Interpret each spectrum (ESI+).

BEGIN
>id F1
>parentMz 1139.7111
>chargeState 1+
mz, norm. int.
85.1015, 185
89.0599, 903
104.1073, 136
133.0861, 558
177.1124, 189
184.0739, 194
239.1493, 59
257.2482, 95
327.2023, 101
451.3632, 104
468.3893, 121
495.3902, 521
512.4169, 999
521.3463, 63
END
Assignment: Low-mass fragments fit 133.0861 C6H13O3+, 104.1073 C5H14NO+, 89.0599 C4H9O2+, 85.1015 C6H13+. Often a marker: 133.0861 (polyethylene glycol unit), 89.0599 (polyethylene glycol unit); isomers are possible. No formula scored well. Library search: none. RT = 336 s

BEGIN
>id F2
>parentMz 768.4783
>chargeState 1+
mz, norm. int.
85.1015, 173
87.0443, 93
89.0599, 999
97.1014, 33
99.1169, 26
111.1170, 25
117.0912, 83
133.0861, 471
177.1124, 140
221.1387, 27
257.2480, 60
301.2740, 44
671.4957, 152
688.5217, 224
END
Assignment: C34H74NO15S+; most likely C34H70O15S as [M+NH4]+. No structure assigned. RT = 337 s.
Chance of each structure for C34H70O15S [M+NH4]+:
47% CCCCCCCCCCCCOCCOCCOCCOCCOCCOCCOCCOCCOCCOCCOCCOS(=O)(=O)O
53% something else
Peak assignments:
671.4957 = C34H71O12+ loss of H3NO3S
301.2740 = C18H37O3+
257.2480 = C16H33O2+
177.1124 = C8H17O4+
133.0861 = C6H13O3+
117.0912 = C6H13O2+
89.0599 = C4H9O2+
87.0443 = C4H7O2+
85.1015 = C6H13+

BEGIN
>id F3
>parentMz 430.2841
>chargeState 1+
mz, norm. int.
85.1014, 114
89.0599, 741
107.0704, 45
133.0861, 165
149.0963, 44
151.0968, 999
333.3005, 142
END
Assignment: Likely 2-[2-(2-tridecoxyethoxy)ethoxy]ethyl hydrogen sulfate, CCCCCCCCCCCCCOCCOCCOCCOS(=O)(=O)O or a close isomer (C19H40O7S, [M+NH4]+). RT = 338 s.
Chance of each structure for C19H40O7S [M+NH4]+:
72% 2-[2-(2-tridecoxyethoxy)ethoxy]ethyl hydrogen sulfate, CCCCCCCCCCCCCOCCOCCOCCOS(=O)(=O)O
28% something else
Peak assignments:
333.3005 = C19H41O4+ loss of H3NO3S
151.0968 = C6H15O4+
149.0963 = C10H13O+
133.0861 = C6H13O3+
107.0704 = C4H11O3+
89.0599 = C4H9O2+
85.1014 = C6H13+

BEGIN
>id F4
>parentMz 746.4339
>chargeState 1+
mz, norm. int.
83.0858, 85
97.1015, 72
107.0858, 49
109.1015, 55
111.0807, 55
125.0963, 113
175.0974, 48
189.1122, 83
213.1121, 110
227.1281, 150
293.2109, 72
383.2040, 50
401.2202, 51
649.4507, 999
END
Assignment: Ion formula probably C32H69NNaO14S+. Another ion of the same compound would help confirm this. RT = 339 s.
Peak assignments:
649.4507 = C32H66NaO11+ loss of H3NO3S
401.2202 = C17H37O8S+
293.2109 = C18H29O3+
227.1281 = C12H19O4+
213.1121 = C11H17O4+
189.1122 = C9H17O4+
175.0974 = C8H15O4+
125.0963 = C8H13O+
111.0807 = C7H11O+
109.1015 = C8H13+
107.0858 = C8H11+
97.1015 = C7H13+
83.0858 = C6H11+

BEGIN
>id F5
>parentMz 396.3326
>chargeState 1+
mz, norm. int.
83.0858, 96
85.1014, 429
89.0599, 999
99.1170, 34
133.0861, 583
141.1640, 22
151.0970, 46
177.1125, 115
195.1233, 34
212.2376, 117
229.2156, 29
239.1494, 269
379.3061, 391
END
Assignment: Tentatively 2-[2-[2-[2-(2-decoxyethoxy)ethoxy]ethoxy]ethoxy]ethanol, CCCCCCCCCCOCCOCCOCCOCCOCCO or a related isomer (C20H42O6, [M+NH4]+). RT = 340 s.
Chance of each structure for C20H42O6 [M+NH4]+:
51% 2-[2-[2-[2-(2-decoxyethoxy)ethoxy]ethoxy]ethoxy]ethanol, CCCCCCCCCCOCCOCCOCCOCCOCCO
6% CCCCC(C)CCCCOCCOCCOCCOCCOCCO
5% CCCCCCC(C)CCOCCOCCOCCOCCOCCO
4% CC(C)CCCCCCCOCCOCCOCCOCCOCCO
4% CCCCCC(C)CCCOCCOCCOCCOCCOCCO
30% something else
Peak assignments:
379.3061 = C20H43O6+ loss of NH3
239.1494 = C10H23O6+
212.2376 = C14H30N+
177.1125 = C8H17O4+
151.0970 = C6H15O4+
133.0861 = C6H13O3+
89.0599 = C4H9O2+
85.1014 = C6H13+
83.0858 = C6H11+

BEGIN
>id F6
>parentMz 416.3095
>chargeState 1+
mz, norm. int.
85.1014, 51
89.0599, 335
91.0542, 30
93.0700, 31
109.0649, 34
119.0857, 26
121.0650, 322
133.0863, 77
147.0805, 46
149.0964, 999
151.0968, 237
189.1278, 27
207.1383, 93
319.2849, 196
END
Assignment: Low-mass fragments fit 151.0968 C6H15O4+, 149.0964 C10H13O+, 133.0863 C6H13O3+, 121.0650 C8H9O+, 89.0599 C4H9O2+, 85.1014 C6H13+. Often a marker: 89.0599 (polyethylene glycol unit); isomers are possible. No formula scored well. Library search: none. RT = 341 s

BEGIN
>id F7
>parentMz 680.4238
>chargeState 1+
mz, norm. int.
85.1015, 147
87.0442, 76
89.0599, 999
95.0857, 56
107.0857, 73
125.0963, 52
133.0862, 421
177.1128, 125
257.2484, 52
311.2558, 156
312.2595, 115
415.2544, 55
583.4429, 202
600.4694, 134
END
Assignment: Ion formula probably C30H66NO13S+. RT = 341 s.
Chance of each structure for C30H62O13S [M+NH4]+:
44% CCCCCCCCCCCCOCCOCCOCCOCCOCCOCCOCCOCCOCCOS(=O)(=O)O
56% something else
Peak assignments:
583.4429 = C30H63O10+ loss of H3NO3S
415.2544 = C18H39O10+
257.2484 = C16H33O2+
177.1128 = C8H17O4+
133.0862 = C6H13O3+
125.0963 = C8H13O+
107.0857 = C8H11+
95.0857 = C7H11+
89.0599 = C4H9O2+
87.0442 = C4H7O2+
85.1015 = C6H13+

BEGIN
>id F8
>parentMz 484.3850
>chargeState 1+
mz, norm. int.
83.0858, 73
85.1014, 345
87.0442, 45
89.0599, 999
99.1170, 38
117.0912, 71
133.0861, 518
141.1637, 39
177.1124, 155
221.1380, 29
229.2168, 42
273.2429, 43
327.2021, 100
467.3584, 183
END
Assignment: Tentatively CCCCCCCCCCOCCOCCOCCOCCOCCOCCOCCO or a related isomer (C24H50O8, [M+NH4]+). Likely class: Organooxygen compounds. RT = 341 s.
Chance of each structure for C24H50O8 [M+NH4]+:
66% CCCCCCCCCCOCCOCCOCCOCCOCCOCCOCCO
34% something else
Peak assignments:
467.3584 = C24H51O8+ loss of NH3
327.2021 = C14H31O8+
229.2168 = C14H29O2+
177.1124 = C8H17O4+
133.0861 = C6H13O3+
117.0912 = C6H13O2+
89.0599 = C4H9O2+
87.0442 = C4H7O2+
85.1014 = C6H13+
83.0858 = C6H11+

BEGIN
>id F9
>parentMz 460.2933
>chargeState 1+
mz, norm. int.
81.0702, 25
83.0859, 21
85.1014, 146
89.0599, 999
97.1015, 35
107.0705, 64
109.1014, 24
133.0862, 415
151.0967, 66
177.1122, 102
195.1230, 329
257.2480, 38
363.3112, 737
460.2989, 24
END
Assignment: Likely CCCCCCCCCCCCOCCOCCOCCOCCOS(=O)(=O)O or a close isomer (C20H42O8S, [M+NH4]+). RT = 342 s.
Chance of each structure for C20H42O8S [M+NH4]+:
75% CCCCCCCCCCCCOCCOCCOCCOCCOS(=O)(=O)O
25% something else
Peak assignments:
460.2989 = C20H46NO8S+ precursor
363.3112 = C20H43O5+ loss of H3NO3S
195.1230 = C8H19O5+
177.1122 = C8H17O4+
151.0967 = C6H15O4+
133.0862 = C6H13O3+
107.0705 = C4H11O3+
89.0599 = C4H9O2+
85.1014 = C6H13+

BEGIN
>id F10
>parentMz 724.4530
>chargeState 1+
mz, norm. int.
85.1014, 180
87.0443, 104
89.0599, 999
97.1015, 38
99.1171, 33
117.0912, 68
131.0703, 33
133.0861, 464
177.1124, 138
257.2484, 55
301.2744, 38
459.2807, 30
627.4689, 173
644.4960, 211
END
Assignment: Tentatively CCCCCCCCCCCCOCCOCCOCCOCCOCCOCCOCCOCCOCCOCCOS(=O)(=O)O or a related isomer (C32H66O14S, [M+NH4]+). RT = 343 s.
Chance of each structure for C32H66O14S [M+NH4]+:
66% CCCCCCCCCCCCOCCOCCOCCOCCOCCOCCOCCOCCOCCOCCOS(=O)(=O)O
34% something else
Peak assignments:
627.4689 = C32H67O11+ loss of H3NO3S
257.2484 = C16H33O2+
177.1124 = C8H17O4+
133.0861 = C6H13O3+
117.0912 = C6H13O2+
89.0599 = C4H9O2+
87.0443 = C4H7O2+
85.1014 = C6H13+

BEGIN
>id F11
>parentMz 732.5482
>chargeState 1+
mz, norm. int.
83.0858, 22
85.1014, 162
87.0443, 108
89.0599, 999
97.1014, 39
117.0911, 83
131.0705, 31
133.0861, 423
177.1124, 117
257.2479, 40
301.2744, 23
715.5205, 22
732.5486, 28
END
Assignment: Tentatively CCCCCCCCCCCCOCCOCCOCCOCCOCCOCCOCCOCCOCCOCCOCCOCCO or a related isomer (C36H74O13, [M+NH4]+). RT = 343 s.
Chance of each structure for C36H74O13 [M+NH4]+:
55% CCCCCCCCCCCCOCCOCCOCCOCCOCCOCCOCCOCCOCCOCCOCCOCCO
45% something else
Peak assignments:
732.5486 = C36H78NO13+ precursor
257.2479 = C16H33O2+
177.1124 = C8H17O4+
133.0861 = C6H13O3+
117.0911 = C6H13O2+
89.0599 = C4H9O2+
87.0443 = C4H7O2+
85.1014 = C6H13+

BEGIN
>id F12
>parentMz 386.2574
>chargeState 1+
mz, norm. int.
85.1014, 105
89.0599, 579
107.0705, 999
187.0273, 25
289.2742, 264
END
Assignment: Likely 2-(2-tridecoxyethoxy)ethyl hydrogen sulfate, CCCCCCCCCCCCCOCCOCCOS(=O)(=O)O or a close isomer (C17H36O6S, [M+NH4]+). RT = 343 s.
Chance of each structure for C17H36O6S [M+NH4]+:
72% 2-(2-tridecoxyethoxy)ethyl hydrogen sulfate, CCCCCCCCCCCCCOCCOCCOS(=O)(=O)O
28% something else
Peak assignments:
289.2742 = C17H37O3+ loss of H3NO3S
107.0705 = C4H11O3+
89.0599 = C4H9O2+
85.1014 = C6H13+

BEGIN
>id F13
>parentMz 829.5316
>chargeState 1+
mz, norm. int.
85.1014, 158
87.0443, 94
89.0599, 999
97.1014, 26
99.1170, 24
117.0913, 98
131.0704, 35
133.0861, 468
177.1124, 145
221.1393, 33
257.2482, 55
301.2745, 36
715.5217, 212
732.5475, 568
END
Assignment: Low-mass fragments fit 133.0861 C6H13O3+, 117.0913 C6H13O2+, 89.0599 C4H9O2+, 87.0443 C4H7O2+, 85.1014 C6H13+. Often a marker: 133.0861 (polyethylene glycol unit), 89.0599 (polyethylene glycol unit); isomers are possible. No formula scored well. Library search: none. RT = 344 s

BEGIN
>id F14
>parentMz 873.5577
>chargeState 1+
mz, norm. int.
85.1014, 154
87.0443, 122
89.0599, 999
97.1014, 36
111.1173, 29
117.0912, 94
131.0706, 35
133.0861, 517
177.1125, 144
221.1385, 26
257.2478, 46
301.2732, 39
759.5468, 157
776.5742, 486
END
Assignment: Low-mass fragments fit 133.0861 C6H13O3+, 117.0912 C6H13O2+, 89.0599 C4H9O2+, 87.0443 C4H7O2+, 85.1014 C6H13+. Often a marker: 133.0861 (polyethylene glycol unit), 89.0599 (polyethylene glycol unit); isomers are possible. No formula scored well. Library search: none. RT = 344 s

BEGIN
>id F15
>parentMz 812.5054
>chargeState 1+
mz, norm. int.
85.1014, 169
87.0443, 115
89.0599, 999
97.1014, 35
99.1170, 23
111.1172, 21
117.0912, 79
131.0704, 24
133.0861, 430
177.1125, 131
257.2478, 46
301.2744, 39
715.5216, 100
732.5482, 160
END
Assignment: Tentatively CCCCCCCCCCCCOCCOCCOCCOCCOCCOCCOCCOCCOCCOCCOCCOCCOS(=O)(=O)O or a related isomer (C36H74O16S, [M+NH4]+). RT = 344 s.
Chance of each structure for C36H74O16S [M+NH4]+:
55% CCCCCCCCCCCCOCCOCCOCCOCCOCCOCCOCCOCCOCCOCCOCCOCCOS(=O)(=O)O
45% something else
Peak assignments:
715.5216 = C36H75O13+ loss of H3NO3S
257.2478 = C16H33O2+
177.1125 = C8H17O4+
133.0861 = C6H13O3+
117.0912 = C6H13O2+
89.0599 = C4H9O2+
87.0443 = C4H7O2+
85.1014 = C6H13+

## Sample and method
Source given for the study: Homo sapiens
Acquired on: Q Exactive
Material: surface swab
Extract: ethanol
Setting: house
Dataset: Homechem LCMS data
